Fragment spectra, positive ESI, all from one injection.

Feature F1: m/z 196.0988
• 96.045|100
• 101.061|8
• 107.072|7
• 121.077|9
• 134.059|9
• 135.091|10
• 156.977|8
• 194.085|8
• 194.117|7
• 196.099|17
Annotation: C10H14NO3+; most likely C10H13NO3 as [M+H]+. No structure assigned. Retention 18 s.
Assigned peaks: 196.099 = C10H14NO3+ (precursor); 134.059 = C8H8NO+ loss of C2H6O2; 107.072 = C4H11O3+ loss of C6H3N; 101.061 = C5H9O2+ loss of C5H5NO; 96.045 = C5H6NO+

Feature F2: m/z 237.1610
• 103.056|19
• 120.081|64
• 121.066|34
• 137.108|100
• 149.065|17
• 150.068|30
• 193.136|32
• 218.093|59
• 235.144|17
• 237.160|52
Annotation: No formula scored well. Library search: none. Retention 47 s.

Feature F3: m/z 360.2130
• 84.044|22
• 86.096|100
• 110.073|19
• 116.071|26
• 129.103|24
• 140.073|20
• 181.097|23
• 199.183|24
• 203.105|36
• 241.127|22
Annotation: Tentative composition C16H30N3O6+. This scan alone may not settle the call. Retention 65 s.
Chance of each structure for C16H29N3O6 [M+H]+: Leu-Glu-Val, CC(C)CC(N)C(=O)NC(CCC(=O)O)C(=O)NC(C(=O)O)C(C)C: 0.15; Ile-Glu-Val, CCC(C)C(N)C(=O)NC(CCC(=O)O)C(=O)NC(C(=O)O)C(C)C: 0.07; Glu-Ile-Val, CCC(C)C(NC(=O)C(N)CCC(=O)O)C(=O)NC(C(=O)O)C(C)C: 0.04; Leu-Asp-Ile, CCC(C)C(NC(=O)C(CC(=O)O)NC(=O)C(N)CC(C)C)C(=O)O: 0.03; other: 0.71
Assigned peaks: 203.105 = C8H15N2O4+; 199.183 = C11H23N2O+; 181.097 = C9H13N2O2+; 140.073 = C7H10NO2+; 129.103 = C6H13N2O+; 116.071 = C5H10NO2+; 110.073 = C5H8N3+; 86.096 = C5H12N+; 84.044 = C4H6NO+

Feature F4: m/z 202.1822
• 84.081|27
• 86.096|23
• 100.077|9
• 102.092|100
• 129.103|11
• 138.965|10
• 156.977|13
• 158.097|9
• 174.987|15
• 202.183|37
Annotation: C11H24NO2+; most likely C11H23NO2 as [M+H]+. No structure assigned. Retention 17 s.
Assigned peaks: 202.183 = C11H24NO2+ (precursor); 102.092 = C5H12NO+; 100.077 = C5H10NO+; 86.096 = C5H12N+; 84.081 = C5H10N+

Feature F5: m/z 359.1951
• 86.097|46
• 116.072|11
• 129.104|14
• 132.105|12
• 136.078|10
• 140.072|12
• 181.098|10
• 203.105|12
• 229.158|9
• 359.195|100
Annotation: Low-mass fragments fit 116.072 C5H10NO2+, 86.097 C5H12N+. Often a marker: 86.097 (leucine or isoleucine immonium); isomers are possible. No formula scored well. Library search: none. Retention 71 s.

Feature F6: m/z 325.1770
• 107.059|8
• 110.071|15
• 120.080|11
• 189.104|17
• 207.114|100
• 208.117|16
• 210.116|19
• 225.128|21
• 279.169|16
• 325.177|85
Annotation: Tentative composition C16H25N2O5+. This scan alone may not settle the call. Retention 90 s.
Assigned peaks: 325.177 = C16H25N2O5+ (precursor); 279.169 = C15H23N2O3+ loss of CH2O2; 210.116 = C11H16NO3+; 207.114 = C11H15N2O2+; 189.104 = C11H13N2O+; 120.080 = C8H10N+; 107.059 = C6H7N2+

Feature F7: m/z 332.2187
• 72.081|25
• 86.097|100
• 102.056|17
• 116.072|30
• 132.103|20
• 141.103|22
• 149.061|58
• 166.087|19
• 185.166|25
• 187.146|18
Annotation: Tentative composition C15H30N3O5+. This scan alone may not settle the call. Retention 47 s.
Chance of each structure for C15H29N3O5 [M+H]+: Leu-Val-Thr, CC(C)CC(N)C(=O)NC(C(=O)NC(C(=O)O)C(C)O)C(C)C: 0.11; Ile-Ser-Ile, CCC(C)C(N)C(=O)NC(CO)C(=O)NC(C(=O)O)C(C)CC: 0.09; Leu-Thr-Val, CC(C)CC(N)C(=O)NC(C(=O)NC(C(=O)O)C(C)C)C(C)O: 0.08; Ile-Val-Thr, CCC(C)C(N)C(=O)NC(C(=O)NC(C(=O)O)C(C)O)C(C)C: 0.04; other: 0.68
Assigned peaks: 187.146 = C9H19N2O2+; 185.166 = C10H21N2O+; 166.087 = C9H12NO2+; 149.061 = C9H9O2+; 141.103 = C7H13N2O+; 132.103 = C6H14NO2+; 116.072 = C5H10NO2+; 102.056 = C4H8NO2+; 86.097 = C5H12N+; 72.081 = C4H10N+

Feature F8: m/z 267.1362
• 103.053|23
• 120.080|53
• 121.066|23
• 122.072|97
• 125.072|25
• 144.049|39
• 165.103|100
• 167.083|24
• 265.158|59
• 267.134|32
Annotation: Tentative composition C13H19N2O4+. Retention 55 s.
Chance of each structure for C13H18N2O4 [M+H]+: H-Thr-Phe-OH, CC(O)C(N)C(=O)NC(Cc1ccccc1)C(=O)O: 0.18; other: 0.82
Assigned peaks: 267.134 = C13H19N2O4+ (precursor); 167.083 = C8H11N2O2+; 165.103 = C9H13N2O+; 125.072 = C6H9N2O+; 121.066 = C8H9O+; 120.080 = C8H10N+

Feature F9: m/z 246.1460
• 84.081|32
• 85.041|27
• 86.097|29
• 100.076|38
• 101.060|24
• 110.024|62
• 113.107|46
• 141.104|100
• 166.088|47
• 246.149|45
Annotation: Tentatively Asn-Leu, CC(C)CC(NC(=O)C(N)CC(N)=O)C(=O)O or a related isomer (C10H19N3O4, [M+H]+). Retention 29 s.
Chance of each structure for C10H19N3O4 [M+H]+: Asn-Leu, CC(C)CC(NC(=O)C(N)CC(N)=O)C(=O)O: 0.54; other: 0.46
Assigned peaks: 246.149 = C10H20N3O4+ (precursor); 166.088 = C9H12NO2+ loss of CH8N2O2; 141.104 = C7H13N2O+; 113.107 = C6H13N2+; 110.024 = C5H4NO2+; 101.060 = C5H9O2+; 100.076 = C5H10NO+; 86.097 = C5H12N+; 85.041 = C3H5N2O+; 84.081 = C5H10N+

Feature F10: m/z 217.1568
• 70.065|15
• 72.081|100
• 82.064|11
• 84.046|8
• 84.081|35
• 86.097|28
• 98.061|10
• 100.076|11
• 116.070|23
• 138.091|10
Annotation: Tentative composition C10H21N2O3+. Retention 25 s.
Assigned peaks: 138.091 = C8H12NO+ loss of C2H9NO2; 116.070 = C5H10NO2+; 100.076 = C5H10NO+; 98.061 = C5H8NO+; 86.097 = C5H12N+; 84.081 = C5H10N+; 84.046 = C4H6NO+; 82.064 = C5H8N+; 72.081 = C4H10N+; 70.065 = C4H8N+

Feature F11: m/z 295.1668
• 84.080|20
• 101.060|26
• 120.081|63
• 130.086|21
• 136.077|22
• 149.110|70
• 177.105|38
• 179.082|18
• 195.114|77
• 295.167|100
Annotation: C15H23N2O4+; most likely C15H22N2O4 as [M+H]+. No structure assigned. This scan alone may not settle the call. Retention 43 s.
Assigned peaks: 295.167 = C15H23N2O4+ (precursor); 195.114 = C10H15N2O2+; 179.082 = C9H11N2O2+; 177.105 = C10H13N2O+; 149.110 = C9H13N2+; 136.077 = C8H10NO+; 130.086 = C6H12NO2+; 120.081 = C8H10N+; 101.060 = C5H9O2+; 84.080 = C5H10N+

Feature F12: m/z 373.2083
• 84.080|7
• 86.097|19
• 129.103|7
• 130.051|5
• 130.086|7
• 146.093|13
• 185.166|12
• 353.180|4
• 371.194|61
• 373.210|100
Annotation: C16H29N4O6+; most likely C16H28N4O6 as [M+H]+. No structure assigned. Retention 80 s.
Assigned peaks: 373.210 = C16H29N4O6+ (precursor); 185.166 = C10H21N2O+; 146.093 = C5H12N3O2+; 130.086 = C6H12NO2+; 130.051 = C5H8NO3+; 129.103 = C6H13N2O+; 86.097 = C5H12N+; 84.080 = C5H10N+

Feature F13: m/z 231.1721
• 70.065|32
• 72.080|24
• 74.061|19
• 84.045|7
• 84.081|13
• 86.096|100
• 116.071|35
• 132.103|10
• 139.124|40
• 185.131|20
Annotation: Tentatively H-Ile-Val-OH, CCC(C)C(N)C(=O)NC(C(=O)O)C(C)C or a related isomer (C11H22N2O3, [M+H]+). Class: Carboxylic acids and derivatives. Retention 37 s.
Chance of each structure for C11H22N2O3 [M+H]+: H-Ile-Val-OH, CCC(C)C(N)C(=O)NC(C(=O)O)C(C)C: 0.10; Leucylvaline, CC(C)CC(N)C(=O)NC(C(=O)O)C(C)C: 0.09; other: 0.81
Assigned peaks: 185.131 = C9H17N2O2+ loss of C2H6O; 139.124 = C8H15N2+ loss of C3H8O3; 132.103 = C6H14NO2+ loss of C5H9NO; 116.071 = C5H10NO2+; 86.096 = C5H12N+; 84.081 = C5H10N+; 84.045 = C4H6NO+; 74.061 = C3H8NO+; 72.080 = C4H10N+; 70.065 = C4H8N+

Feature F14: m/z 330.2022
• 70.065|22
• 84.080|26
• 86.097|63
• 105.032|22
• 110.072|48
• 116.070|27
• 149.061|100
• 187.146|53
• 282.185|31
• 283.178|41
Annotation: C15H28N3O5+; most likely C15H27N3O5 as [M+H]+. No structure assigned. This scan alone may not settle the call. Retention 84 s.
Assigned peaks: 282.185 = C14H24N3O3+ loss of CH4O2; 187.146 = C9H19N2O2+; 149.061 = C9H9O2+; 116.070 = C5H10NO2+; 110.072 = C5H8N3+; 86.097 = C5H12N+; 84.080 = C5H10N+; 70.065 = C4H8N+

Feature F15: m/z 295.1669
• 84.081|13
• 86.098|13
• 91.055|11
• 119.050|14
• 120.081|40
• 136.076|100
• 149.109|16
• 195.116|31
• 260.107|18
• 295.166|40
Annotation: Tentatively H-Tyr-Leu-OH, CC(C)CC(NC(=O)C(N)Cc1ccc(O)cc1)C(=O)O or a related isomer (C15H22N2O4, [M+H]+). Retention 75 s.
Chance of each structure for C15H22N2O4 [M+H]+: H-Tyr-Ile-OH, CCC(C)C(NC(=O)C(N)Cc1ccc(O)cc1)C(=O)O: 0.08; H-Leu-Tyr-OH, CC(C)CC(N)C(=O)NC(Cc1ccc(O)cc1)C(=O)O: 0.07; 2-(6-aminohexanoylamino)-3-(4-hydroxyphenyl)propanoic acid, NCCCCCC(=O)NC(Cc1ccc(O)cc1)C(=O)O: 0.07; H-Tyr-Leu-OH, CC(C)CC(NC(=O)C(N)Cc1ccc(O)cc1)C(=O)O: 0.04; Ile-Tyr, CCC(C)C(N)C(=O)NC(Cc1ccc(O)cc1)C(=O)O: 0.04; other: 0.70
Assigned peaks: 295.166 = C15H23N2O4+ (precursor); 195.116 = C10H15N2O2+; 149.109 = C9H13N2+; 136.076 = C8H10NO+; 120.081 = C8H10N+; 119.050 = C8H7O+; 91.055 = C7H7+; 86.098 = C5H12N+; 84.081 = C5H10N+

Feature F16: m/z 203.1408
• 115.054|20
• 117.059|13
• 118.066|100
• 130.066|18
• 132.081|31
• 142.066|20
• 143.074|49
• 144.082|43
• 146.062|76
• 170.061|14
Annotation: Tentatively Ala-Leu, CC(C)CC(NC(=O)C(C)N)C(=O)O or a related isomer (C9H18N2O3, [M+H]+). Some main peaks are unassigned, so the spectrum may be mixed. Retention 39 s.

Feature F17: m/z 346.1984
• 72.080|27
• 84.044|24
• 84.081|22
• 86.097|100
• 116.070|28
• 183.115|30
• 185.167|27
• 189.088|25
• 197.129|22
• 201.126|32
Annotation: C15H28N3O6+; most likely C15H27N3O6 as [M+H]+. No structure assigned. Retention 39 s.
Chance of each structure for C15H27N3O6 [M+H]+: Leu-Asp-Val, CC(C)CC(N)C(=O)NC(CC(=O)O)C(=O)NC(C(=O)O)C(C)C: 0.15; Asp-Ile-Val, CCC(C)C(NC(=O)C(N)CC(=O)O)C(=O)NC(C(=O)O)C(C)C: 0.12; Asp-Leu-Val, CC(C)CC(NC(=O)C(N)CC(=O)O)C(=O)NC(C(=O)O)C(C)C: 0.06; Leu-Val-Asp, CC(C)CC(N)C(=O)NC(C(=O)NC(CC(=O)O)C(=O)O)C(C)C: 0.05; other: 0.62
Assigned peaks: 201.126 = C9H17N2O3+; 197.129 = C10H17N2O2+; 189.088 = C7H13N2O4+; 185.167 = C10H21N2O+; 183.115 = C9H15N2O2+; 116.070 = C5H10NO2+; 86.097 = C5H12N+; 84.081 = C5H10N+; 84.044 = C4H6NO+; 72.080 = C4H10N+

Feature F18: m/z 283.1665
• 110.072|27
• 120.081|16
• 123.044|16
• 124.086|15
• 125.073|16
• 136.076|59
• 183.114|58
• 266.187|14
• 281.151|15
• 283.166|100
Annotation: Ranked ion formulas (unconfirmed): C14H23N2O4+ (82% of fragment height). The first would be C14H22N2O4 as [M+H]+. Under C14H23N2O4+: fragment formulas: 183.114 C9H15N2O2+, 136.076 C8H10NO+, 125.073 C6H9N2O+, 123.044 C7H7O2+, 120.081 C8H10N+. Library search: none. Retention 47 s.

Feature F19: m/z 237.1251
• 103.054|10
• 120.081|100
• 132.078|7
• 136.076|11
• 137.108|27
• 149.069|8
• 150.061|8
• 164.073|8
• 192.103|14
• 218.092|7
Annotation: C12H17N2O3+; most likely C12H16N2O3 as [M+H]+. No structure assigned. Retention 39 s.
Assigned peaks: 192.103 = C11H14NO2+ loss of CH3NO; 164.073 = C9H10NO2+ loss of C3H7NO; 137.108 = C8H13N2+; 136.076 = C8H10NO+; 120.081 = C8H10N+; 103.054 = C8H7+

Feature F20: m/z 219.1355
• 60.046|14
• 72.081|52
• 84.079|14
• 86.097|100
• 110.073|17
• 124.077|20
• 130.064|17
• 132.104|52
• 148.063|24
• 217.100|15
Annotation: C9H19N2O4+; most likely C9H18N2O4 as [M+H]+. No structure assigned. Retention 30 s.
Chance of each structure for C9H18N2O4 [M+H]+: Serylleucine, CC(C)CC(NC(=O)C(N)CO)C(=O)O: 0.22; Ser-Ile, CCC(C)C(NC(=O)C(N)CO)C(=O)O: 0.14; other: 0.64
Assigned peaks: 132.104 = C6H14NO2+ loss of C3H5NO2; 130.064 = C9H8N+ loss of H11NO4; 124.077 = C7H10NO+ loss of C2H9NO3; 86.097 = C5H12N+; 72.081 = C4H10N+; 60.046 = C2H6NO+

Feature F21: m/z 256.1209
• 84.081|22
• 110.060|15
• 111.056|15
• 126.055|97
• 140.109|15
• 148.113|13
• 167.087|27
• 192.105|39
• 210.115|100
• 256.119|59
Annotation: Tentative composition C12H18NO5+. Retention 36 s.
Assigned peaks: 256.119 = C12H18NO5+ (precursor); 210.115 = C11H16NO3+ loss of CH2O2; 192.105 = C11H14NO2+ loss of CH2O2 + H2O; 148.113 = C10H14N+; 140.109 = C8H14NO+; 126.055 = C6H8NO2+; 110.060 = C6H8NO+; 84.081 = C5H10N+

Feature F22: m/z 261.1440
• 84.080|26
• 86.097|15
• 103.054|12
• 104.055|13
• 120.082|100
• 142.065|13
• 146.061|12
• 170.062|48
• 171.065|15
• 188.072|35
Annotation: Low-mass fragments fit 86.097 C5H12N+, 84.080 C5H10N+. Often a marker: 86.097 (leucine or isoleucine immonium), 84.080 (lysine or pipecolate immonium); isomers are possible. No formula scored well. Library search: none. Retention 83 s.

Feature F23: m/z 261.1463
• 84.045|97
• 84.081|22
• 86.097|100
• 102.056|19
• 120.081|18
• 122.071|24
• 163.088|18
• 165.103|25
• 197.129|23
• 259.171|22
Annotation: Tentative composition C11H21N2O5+. Retention 42 s.
Chance of each structure for C11H20N2O5 [M+H]+: Glu-Leu, CC(C)CC(NC(=O)C(N)CCC(=O)O)C(=O)O: 0.15; gamma-Glu-Ile, CCC(C)C(NC(=O)CCC(N)C(=O)O)C(=O)O: 0.04; 2-[(2-amino-4-carboxybutanoyl)amino]hexanoic acid, CCCCC(NC(=O)C(N)CCC(=O)O)C(=O)O: 0.03; other: 0.78
Assigned peaks: 197.129 = C10H17N2O2+ loss of CH2O2 + H2O; 165.103 = C9H13N2O+ loss of C2H8O4; 163.088 = C9H11N2O+ loss of C2H10O4; 120.081 = C8H10N+; 102.056 = C4H8NO2+; 86.097 = C5H12N+; 84.081 = C5H10N+; 84.045 = C4H6NO+

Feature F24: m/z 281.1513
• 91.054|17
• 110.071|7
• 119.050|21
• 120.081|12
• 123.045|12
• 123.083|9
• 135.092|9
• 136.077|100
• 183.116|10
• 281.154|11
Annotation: Tentatively Tyrosyl-Valine, CC(C)C(NC(=O)C(N)Cc1ccc(O)cc1)C(=O)O or a related isomer (C14H20N2O4, [M+H]+). Retention 36 s.
Chance of each structure for C14H20N2O4 [M+H]+: Tyrosyl-Valine, CC(C)C(NC(=O)C(N)Cc1ccc(O)cc1)C(=O)O: 0.51; Val-Tyr, CC(C)C(N)C(=O)NC(Cc1ccc(O)cc1)C(=O)O: 0.04; other: 0.45
Assigned peaks: 281.154 = C14H21N2O4+ (precursor); 183.116 = C9H15N2O2+ loss of C5H6O2; 136.077 = C8H10NO+; 135.092 = C8H11N2+; 123.083 = C8H11O+; 123.045 = C7H7O2+; 120.081 = C8H10N+; 119.050 = C8H7O+; 91.054 = C7H7+

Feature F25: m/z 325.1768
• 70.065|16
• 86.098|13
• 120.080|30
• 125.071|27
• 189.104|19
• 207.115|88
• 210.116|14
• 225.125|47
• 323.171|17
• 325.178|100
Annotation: Ranked ion formulas (unconfirmed): C16H25N2O5+ (91% of fragment height). The first would be C16H24N2O5 as [M+H]+. Under C16H25N2O5+: peaks explained: 225.125 C11H17N2O3+, 207.115 C11H15N2O2+, 189.104 C11H13N2O+, 125.071 C6H9N2O+, 120.080 C8H10N+, 86.098 C5H12N+, 70.065 C4H8N+. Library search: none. Retention 65 s.

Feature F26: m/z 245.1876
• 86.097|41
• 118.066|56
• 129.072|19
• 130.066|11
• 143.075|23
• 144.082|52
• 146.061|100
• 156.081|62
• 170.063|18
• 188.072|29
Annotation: Tentative composition C12H25N2O3+. This scan alone may not settle the call. Some main peaks are unassigned, so the spectrum may be mixed. Retention 83 s.

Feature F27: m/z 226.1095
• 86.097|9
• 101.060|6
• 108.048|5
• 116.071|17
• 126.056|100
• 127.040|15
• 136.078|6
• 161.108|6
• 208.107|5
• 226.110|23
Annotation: C11H16NO4+; most likely C11H15NO4 as [M+H]+. No structure assigned. Retention 73 s.
Assigned peaks: 226.110 = C11H16NO4+ (precursor); 136.078 = C8H10NO+ loss of C3H6O3; 127.040 = C6H7O3+ loss of C5H9NO; 126.056 = C6H8NO2+; 116.071 = C5H10NO2+; 101.060 = C5H9O2+; 86.097 = C5H12N+

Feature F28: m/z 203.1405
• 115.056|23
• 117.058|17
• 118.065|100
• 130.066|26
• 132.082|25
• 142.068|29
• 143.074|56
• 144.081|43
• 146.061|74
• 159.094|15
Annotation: Tentatively Ala-Leu, CC(C)CC(NC(=O)C(C)N)C(=O)O or a related isomer (C9H18N2O3, [M+H]+). Some main peaks are unassigned, so the spectrum may be mixed. Retention 69 s.

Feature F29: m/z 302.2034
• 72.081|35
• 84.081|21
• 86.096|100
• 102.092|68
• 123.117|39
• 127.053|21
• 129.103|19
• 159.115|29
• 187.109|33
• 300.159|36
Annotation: Low-mass fragments fit 86.096 C5H12N+, 84.081 C5H10N+, 72.081 C4H10N+. Often a marker: 86.096 (leucine or isoleucine immonium), 84.081 (lysine or pipecolate immonium); isomers are possible. No formula scored well. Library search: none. Retention 43 s.

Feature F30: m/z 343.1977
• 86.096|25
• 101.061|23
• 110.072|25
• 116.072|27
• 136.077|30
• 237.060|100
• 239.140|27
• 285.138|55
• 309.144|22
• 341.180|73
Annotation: Low-mass fragments fit 116.072 C5H10NO2+, 86.096 C5H12N+. Often a marker: 86.096 (leucine or isoleucine immonium); isomers are possible. No formula scored well. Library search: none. Retention 61 s.

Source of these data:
Sample origin: Homo sapiens
Mass spectrometer: maXis
Material: homogenized human fecal material
Method: positive polarity, maXis Q-TOF
Data set: NIST Human Fecal Material Standards Positive Polarity Q-TOF
Tags: Fecal, Stool, Omnivore Fecal Material, Vegan Fecal Material
Repository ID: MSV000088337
